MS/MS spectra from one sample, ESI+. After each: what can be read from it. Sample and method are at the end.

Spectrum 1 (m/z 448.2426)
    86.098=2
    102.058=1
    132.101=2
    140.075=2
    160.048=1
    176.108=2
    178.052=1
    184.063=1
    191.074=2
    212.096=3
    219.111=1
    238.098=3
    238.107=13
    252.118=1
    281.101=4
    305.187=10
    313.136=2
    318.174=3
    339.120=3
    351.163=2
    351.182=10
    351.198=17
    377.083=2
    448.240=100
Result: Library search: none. Candidate ion formulas, none certain: C19H40NNaO7P+, score 0.25. Small ions: 86.098 C5H12N+. RT 14.8 min.

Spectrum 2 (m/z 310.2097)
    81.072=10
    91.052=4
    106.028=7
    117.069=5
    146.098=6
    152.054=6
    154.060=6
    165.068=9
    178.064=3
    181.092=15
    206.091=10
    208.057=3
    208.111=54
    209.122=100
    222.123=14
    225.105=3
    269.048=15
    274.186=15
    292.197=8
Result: Best ion formula, uncertain: C18H29O4+. The selected precursor is its M+1 isotope peak. RT 14.8 min.

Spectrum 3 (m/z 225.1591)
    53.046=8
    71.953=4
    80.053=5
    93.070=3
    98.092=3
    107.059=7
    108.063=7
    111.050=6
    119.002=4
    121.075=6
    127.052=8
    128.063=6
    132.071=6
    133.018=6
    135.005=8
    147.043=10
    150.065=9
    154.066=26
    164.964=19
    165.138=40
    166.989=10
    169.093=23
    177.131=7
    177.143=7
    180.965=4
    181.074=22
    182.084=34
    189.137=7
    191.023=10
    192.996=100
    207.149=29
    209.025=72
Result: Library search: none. No confident formula. Losses from the precursor: H2O to 207.149, C2H4O2 to 165.138. RT 14.8 min.

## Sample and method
Source given for the study: vinegar
Instrument: Agilent 5977B,  TripleTOF5600
Material: commercial vinegar
Study: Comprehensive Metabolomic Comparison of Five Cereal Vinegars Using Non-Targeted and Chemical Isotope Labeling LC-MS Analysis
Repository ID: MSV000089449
